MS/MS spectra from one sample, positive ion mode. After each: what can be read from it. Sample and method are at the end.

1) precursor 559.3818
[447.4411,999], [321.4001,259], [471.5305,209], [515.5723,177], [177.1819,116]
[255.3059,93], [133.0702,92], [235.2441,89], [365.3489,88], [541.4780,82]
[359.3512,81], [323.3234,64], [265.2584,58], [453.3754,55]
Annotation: Ion formula C30H55O9+; adduct and structure open. A better scan would help confirm this. Some main peaks are unassigned, so the spectrum may be mixed. RT = 864 s

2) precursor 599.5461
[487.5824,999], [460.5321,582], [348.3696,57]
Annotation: Reads as inorganic or metal-containing ion. (p = 0.65). RT = 865 s

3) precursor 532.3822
[133.0859,999], [277.2163,810] <C18H29O2+ (*CCOCCOc1ccc(C(C)(C)CC(C)(C)C)cc1)>, [165.0909,495] <C10H13O2+>, [233.1898,411] <C16H25O+ (*CCOc1ccc(C(C)(C)CC(C)(C)C)cc1)>, [403.2323,313] <C20H35O8+ (*c1ccc(OCCOCCOCCOCCOCCOCCOCCO)cc1)>
[121.0648,310] <C8H9O+>, [177.1120,272], [209.1170,220] <C12H17O3+>, [515.3577,131] <C28H51O8+>, [147.0804,125] <C10H11O+>
[321.2421,107], [315.1800,58] <C16H27O6+>, [191.1067,56] <C12H15O2+>, [259.2060,48] <C18H27O+>
Annotation: Likely CC(C)(C)CC(C)(C)c1ccc(OCCOCCOCCOCCOCCOCCOCCO)cc1 (C28H50O8, [M+NH4]+). (p = 0.74). RT = 873 s.
Ranked candidates for C28H50O8 [M+NH4]+: CC(C)(C)CC(C)(C)c1ccc(OCCOCCOCCOCCOCCOCCOCCO)cc1: 74% | something else: 26%

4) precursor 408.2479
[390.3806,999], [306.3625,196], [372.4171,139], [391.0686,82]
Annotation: Ion formula probably C21H34N3O5+. A better scan would help confirm this. Some main peaks are unassigned, so the spectrum may be mixed. RT = 874 s

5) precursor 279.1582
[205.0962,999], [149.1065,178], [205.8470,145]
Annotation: Ion formula probably C16H23O4+. Another ion of the same compound would help confirm this. Some main peaks are unassigned, so the spectrum may be mixed. RT = 876 s

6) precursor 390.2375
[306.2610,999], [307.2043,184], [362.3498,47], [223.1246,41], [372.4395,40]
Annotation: Ion formula probably C21H32N3O4+. Another ion of the same compound would help confirm this. Some main peaks are unassigned, so the spectrum may be mixed. RT = 876 s

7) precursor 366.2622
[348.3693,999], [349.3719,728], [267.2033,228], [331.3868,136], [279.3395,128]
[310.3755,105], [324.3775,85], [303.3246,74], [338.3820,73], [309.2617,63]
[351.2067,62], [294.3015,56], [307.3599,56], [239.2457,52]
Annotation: Ion formula probably C21H36NO4+. A better scan would help confirm this. Some main peaks are unassigned, so the spectrum may be mixed. RT = 877 s

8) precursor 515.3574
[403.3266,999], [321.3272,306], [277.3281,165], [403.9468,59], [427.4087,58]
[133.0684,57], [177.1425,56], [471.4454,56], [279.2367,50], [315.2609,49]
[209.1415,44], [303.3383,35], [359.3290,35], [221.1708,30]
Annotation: Ion formula C28H51O8+; adduct and structure open. A better scan would help confirm this. RT = 879 s

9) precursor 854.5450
[103.0390,999] <C4H7O3+>, [277.2163,227] <C18H29O2+>, [233.1898,199] <C16H25O+>, [147.0651,84] <C6H11O4+>, [121.0648,70] <C8H9O+>
[147.0804,64] <C10H11O+>, [133.0859,59] <C6H13O3+>, [165.0909,57] <C10H13O2+>
Annotation: Tentatively CCCCCCCCc1ccc(OCCOCCOCCOCCOCCOCCOCCOCCOCCOCCOCCOCCOCCOCC(=O)O)cc1 or a related isomer (C42H76O16, [M+NH4]+). (p = 0.51). RT = 880 s.
Ranked candidates for C42H76O16 [M+NH4]+: CCCCCCCCc1ccc(OCCOCCOCCOCCOCCOCCOCCOCCOCCOCCOCCOCCOCCOCC(=O)O)cc1: 30% | CC(C)(C)CC(C)(C)c1ccc(OCCOCCOCCOCCOCCOCCOCCOCCOCCOCCOCCOCCOCCOCC(=O)O)cc1 (in silico): 12% | something else: 58%

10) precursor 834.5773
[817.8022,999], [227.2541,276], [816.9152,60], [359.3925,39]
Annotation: Ion formula probably C40H84NO16+. A better scan would help confirm this. Some main peaks are unassigned, so the spectrum may be mixed. RT = 888 s

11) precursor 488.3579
[133.0859,999], [277.2163,800], [359.2065,788] <C18H31O7+ (*c1ccc(OCCOCCOCCOCCOCCOCCO)cc1)>, [165.0909,721] <C10H13O2+>, [121.0648,460] <C8H9O+>
[233.1899,366] <C16H25O+ (*CCOc1ccc(C(C)(C)CC(C)(C)C)cc1)>, [209.1171,302] <C12H17O3+>, [177.1120,277], [471.3314,196] <C26H47O7+>, [147.0804,130] <C10H11O+>
[271.1538,118] <C14H23O5+>, [315.1800,92] <C16H27O6+>, [321.2422,86], [191.1063,41] <C12H15O2+>
Annotation: Likely CC(C)(C)CC(C)(C)c1ccc(OCCOCCOCCOCCOCCOCCO)cc1 (C26H46O7, [M+NH4]+). Class: Benzene and substituted derivatives. (p = 0.73). RT = 890 s.
Ranked candidates for C26H46O7 [M+NH4]+: CC(C)(C)CC(C)(C)c1ccc(OCCOCCOCCOCCOCCOCCO)cc1: 73% | something else: 27%

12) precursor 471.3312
[121.0648,999] <C8H9O+>, [133.0860,961], [165.0910,843] <C10H13O2+>, [277.2164,811] <C18H29O2+>, [233.1899,722] <C16H25O+>
[147.0805,257] <C10H11O+>, [209.1171,228] <C12H17O3+>, [177.1120,168], [359.2066,110] <C18H31O7+>, [149.0960,63] <C10H13O+>
[93.0700,46] <C7H9+>, [271.1534,42] <C14H23O5+>, [315.1800,41] <C16H27O6+>, [163.1116,33]
Annotation: Tentatively CC(C)(C)CC(C)(C)c1ccc(OCCOCCOCCOCCOCCOCCO)cc1 (C26H46O7, [M+H]+). Class: Benzene and substituted derivatives. (p = 0.67). RT = 891 s.
Ranked candidates for C26H46O7 [M+H]+: CC(C)(C)CC(C)(C)c1ccc(OCCOCCOCCOCCOCCOCCO)cc1: 67% | something else: 33%

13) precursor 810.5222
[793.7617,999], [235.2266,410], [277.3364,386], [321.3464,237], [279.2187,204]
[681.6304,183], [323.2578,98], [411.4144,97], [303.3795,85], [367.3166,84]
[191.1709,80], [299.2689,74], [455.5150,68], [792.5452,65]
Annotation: Ion formula C40H76NO15+; adduct and structure open. A better scan would help confirm this. Some main peaks are unassigned, so the spectrum may be mixed. RT = 897 s

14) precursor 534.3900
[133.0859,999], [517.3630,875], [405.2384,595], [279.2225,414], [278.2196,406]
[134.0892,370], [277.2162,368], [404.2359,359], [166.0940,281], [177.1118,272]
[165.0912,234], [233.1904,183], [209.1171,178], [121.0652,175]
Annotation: Mass differences fit NH3 to 517.3630. Small ions: 121.0652 C8H9O+. RT = 897 s

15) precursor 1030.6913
[133.0859,999] <C6H13O3+>, [247.2054,683] <C17H27O+>, [291.2317,579] <C19H31O2+>, [147.0803,195] <C10H11O+>, [121.0647,192] <C8H9O+>
[177.1119,168] <C8H17O4+>, [165.0909,136] <C10H13O2+>, [149.0959,120] <C10H13O+>, [131.0702,114] <C6H11O3+>, [117.0910,89] <C6H13O2+>
[273.2211,82] <C19H29O+>, [175.0962,68] <C8H15O4+>, [163.1119,59] <C11H15O+>, [135.0803,57] <C9H11O+>
Annotation: Tentatively CCCCCCCCCc1ccc(OCCOCCOCCOCCOCCOCCOCCOCCOCCOCCOCCOCCOCCOCCOCCOCCOCCOCCO)cc1 (C51H96O19, [M+NH4]+). (p = 0.68). RT = 900 s.
Ranked candidates for C51H96O19 [M+NH4]+: CCCCCCCCCc1ccc(OCCOCCOCCOCCOCCOCCOCCOCCOCCOCCOCCOCCOCCOCCOCCOCCOCCOCCO)cc1: 68% | something else: 32%

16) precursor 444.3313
[315.1803,999] <C16H27O6+ (*c1ccc(OCCOCCOCCOCCOCCO)cc1)>, [133.0860,575], [165.0910,504] <C10H13O2+>, [121.0649,365] <C8H9O+>, [277.2163,282]
[209.1171,222] <C12H17O3+>, [233.1900,165] <C16H25O+ (*CCOc1ccc(C(C)(C)CC(C)(C)C)cc1)>, [427.3054,115] <C24H43O6+>, [177.1119,100], [147.0805,61] <C10H11O+>
[227.1279,58] <C12H19O4+>, [271.1540,52] <C14H23O5+>
Annotation: Likely CC(C)(C)CC(C)(C)c1ccc(OCCOCCOCCOCCOCCO)cc1 (C24H42O6, [M+NH4]+). Class: Benzene and substituted derivatives. (p = 0.71). RT = 902 s.
Ranked candidates for C24H42O6 [M+NH4]+: CC(C)(C)CC(C)(C)c1ccc(OCCOCCOCCOCCOCCO)cc1: 71% | CCCCCC(C)(C)c1ccc(OCCOCCOCCOCCOCCO)cc1: 4% | something else: 25%

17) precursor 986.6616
[247.2056,999] <C17H27O+>, [133.0860,907] <C6H13O3+>, [291.2319,490] <C19H31O2+>, [121.0649,370] <C8H9O+>, [147.0805,323] <C10H11O+>
[149.0960,172] <C10H13O+>, [165.0910,130] <C10H13O2+>, [163.1118,118] <C11H15O+>, [135.0804,109] <C9H11O+>, [131.0704,103] <C6H11O3+>
[177.1125,93] <C8H17O4+>, [117.0909,82] <C6H13O2+>, [91.0545,76] <C7H7+>, [177.1271,66] <C12H17O+>
Annotation: Tentatively CCCCCCCCCc1ccc(OCCOCCOCCOCCOCCOCCOCCOCCOCCOCCOCCOCCOCCOCCOCCOCCOCCO)cc1 (C49H92O18, [M+NH4]+). (p = 0.60). RT = 905 s.
Ranked candidates for C49H92O18 [M+NH4]+: CCCCCCCCCc1ccc(OCCOCCOCCOCCOCCOCCOCCOCCOCCOCCOCCOCCOCCOCCOCCOCCOCCO)cc1: 60% | something else: 40%

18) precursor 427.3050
[121.0648,999] <C8H9O+>, [165.0909,887] <C10H13O2+>, [133.0859,829], [315.1799,479] <C16H27O6+>, [277.2162,457] <C18H29O2+>
[233.1897,378] <C16H25O+>, [209.1169,294] <C12H17O3+>, [147.0804,182] <C10H11O+>, [177.1119,116], [271.1536,74] <C14H23O5+>
[227.1273,63] <C12H19O4+>, [93.0699,36], [149.0957,31]
Annotation: Tentatively CC(C)(C)CC(C)(C)c1ccc(OCCOCCOCCOCCOCCO)cc1 (C24H42O6, [M+H]+). Class: Benzene and substituted derivatives. (p = 0.69). RT = 908 s.
Ranked candidates for C24H42O6 [M+H]+: CC(C)(C)CC(C)(C)c1ccc(OCCOCCOCCOCCOCCO)cc1: 69% | CCCCCC(C)(C)c1ccc(OCCOCCOCCOCCOCCO)cc1: 4% | something else: 27%

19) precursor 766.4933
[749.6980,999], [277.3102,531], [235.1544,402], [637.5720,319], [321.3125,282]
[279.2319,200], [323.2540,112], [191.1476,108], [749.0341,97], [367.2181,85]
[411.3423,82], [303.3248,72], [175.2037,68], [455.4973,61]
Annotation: Ion formula C38H72NO14+; adduct and structure open. A better scan would help confirm this. Some main peaks are unassigned, so the spectrum may be mixed. RT = 909 s

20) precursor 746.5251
[227.2004,999] <C14H27O2+>, [133.0859,112] <C6H13O3+>
Annotation: Tentatively CCCCCCCCCCCC(=O)OCCOCCOCCOCCOCCOCCOCCOCCOCCOCCOCCOCCO or a related isomer (C36H72O14, [M+NH4]+). (p = 0.51). RT = 909 s.
Ranked candidates for C36H72O14 [M+NH4]+: CCCCCCCCCCCC(=O)OCCOCCOCCOCCOCCOCCOCCOCCOCCOCCOCCOCCO: 51% | something else: 49%

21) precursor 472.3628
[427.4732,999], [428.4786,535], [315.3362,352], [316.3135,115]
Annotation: Ion formula probably C26H50NO6+. A better scan would help confirm this. Some main peaks are unassigned, so the spectrum may be mixed. RT = 914 s

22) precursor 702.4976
[227.2004,999] <C14H27O2+>, [133.0859,113] <C6H13O3+>
Annotation: Likely CCCCCCCCCCCC(=O)OCCOCCOCCOCCOCCOCCOCCOCCOCCOCCOCCO or a close isomer (C34H68O13, [M+NH4]+). Class: Fatty Acyls. (p = 0.75). RT = 919 s.
Ranked candidates for C34H68O13 [M+NH4]+: CCCCCCCCCCCC(=O)OCCOCCOCCOCCOCCOCCOCCOCCOCCOCCOCCO: 75% | something else: 25%

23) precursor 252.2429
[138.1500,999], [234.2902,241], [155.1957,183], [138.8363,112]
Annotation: Ion formula C15H30N3+; adduct and structure open. A better scan would help confirm this. Some main peaks are unassigned, so the spectrum may be mixed. RT = 921 s

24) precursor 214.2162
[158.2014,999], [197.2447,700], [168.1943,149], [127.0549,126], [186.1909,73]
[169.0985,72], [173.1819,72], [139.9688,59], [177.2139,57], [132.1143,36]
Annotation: Ion formula probably C13H28NO+. A better scan would help confirm this. RT = 921 s

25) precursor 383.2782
[121.0647,999] <C8H9O+>, [165.0907,859] <C10H13O2+>, [271.1536,820] <C14H23O5+ (*c1ccc(OCCOCCOCCOCCO)cc1)>, [133.0858,468], [209.1169,230] <C12H17O3+>
[277.2159,151] <C18H29O2+ (*CCOCCOc1ccc(C(C)(C)CC(C)(C)C)cc1)>, [233.1894,147] <C16H25O+ (*CCOc1ccc(C(C)(C)CC(C)(C)C)cc1)>, [147.0804,89] <C10H11O+>, [183.1012,86] <C10H15O3+>, [177.1123,78]
[191.1063,72] <C12H15O2+>, [149.0600,65] <C9H9O2+>, [227.1275,54] <C12H19O4+>, [93.0698,50] <C7H9+>
Annotation: Likely Triton X-45(n=4), CC(C)(C)CC(C)(C)c1ccc(OCCOCCOCCOCCO)cc1 (C22H38O5, [M+H]+). Class: Benzene and substituted derivatives. (p = 0.75). RT = 923 s.
Ranked candidates for C22H38O5 [M+H]+: Triton X-45(n=4), CC(C)(C)CC(C)(C)c1ccc(OCCOCCOCCOCCO)cc1: 75% | something else: 25%

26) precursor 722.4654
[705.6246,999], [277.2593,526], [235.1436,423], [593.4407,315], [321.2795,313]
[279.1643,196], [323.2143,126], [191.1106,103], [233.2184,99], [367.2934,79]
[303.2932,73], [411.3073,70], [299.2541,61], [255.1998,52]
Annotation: Ion formula C36H68NO13+; adduct and structure open. A better scan would help confirm this. Some main peaks are unassigned, so the spectrum may be mixed. RT = 924 s

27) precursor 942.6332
[133.0858,999] <C6H13O3+>, [247.2051,697] <C17H27O+>, [291.2315,640] <C19H31O2+>, [121.0646,189] <C8H9O+>, [177.1118,188] <C8H17O4+>
[147.0803,172] <C10H11O+>, [165.0907,131] <C10H13O2+>, [131.0700,122] <C6H11O3+>, [149.0958,99] <C10H13O+>, [175.0964,72] <C8H15O4+>
[163.1109,67] <C11H15O+>, [273.2210,64] <C19H29O+>, [193.1218,63] <C12H17O2+>, [117.0910,59] <C6H13O2+>
Annotation: Tentatively CCCCCCCCCc1ccc(OCCOCCOCCOCCOCCOCCOCCOCCOCCOCCOCCOCCOCCOCCOCCOCCO)cc1 or a related isomer (C47H88O17, [M+NH4]+). (p = 0.51). RT = 925 s.
Ranked candidates for C47H88O17 [M+NH4]+: CCCCCCCCCc1ccc(OCCOCCOCCOCCOCCOCCOCCOCCOCCOCCOCCOCCOCCOCCOCCOCCO)cc1: 19% | CCCCCC(C)(CC)c1ccc(OCCOCCOCCOCCOCCOCCOCCOCCOCCOCCOCCOCCOCCOCCOCCOCCO)cc1: 5% | CCCCCCC(C)(C)c1ccc(OCCOCCOCCOCCOCCOCCOCCOCCOCCOCCOCCOCCOCCOCCOCCOCCO)cc1: 4% | CCCC(C)(CC(C)C)c1ccc(OCCOCCOCCOCCOCCOCCOCCOCCOCCOCCOCCOCCOCCOCCOCCOCCO)cc1: 3% | something else: 69%

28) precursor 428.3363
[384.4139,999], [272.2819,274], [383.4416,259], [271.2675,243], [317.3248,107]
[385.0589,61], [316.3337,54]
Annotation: Ion formula C24H46NO5+; adduct and structure open. A better scan would help confirm this. Some main peaks are unassigned, so the spectrum may be mixed. RT = 928 s

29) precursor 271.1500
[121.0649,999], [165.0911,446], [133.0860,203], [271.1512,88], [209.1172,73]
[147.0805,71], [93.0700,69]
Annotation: Ranked ion formulas (unconfirmed): C12H24NaO5+ 0.08. Small ions: 93.0700 C7H9+. RT = 928 s

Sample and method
Species: Homo sapiens
MS platform: LTQ Orbitrap Velos
Run details: method: lipidomics LC-MS/MS positive mode, HSS T3 column, LTQ Orbitrap Velos; material: primary human airway epithelial cells; treatment: icMERS-CoV infection; time: 12 h
Title: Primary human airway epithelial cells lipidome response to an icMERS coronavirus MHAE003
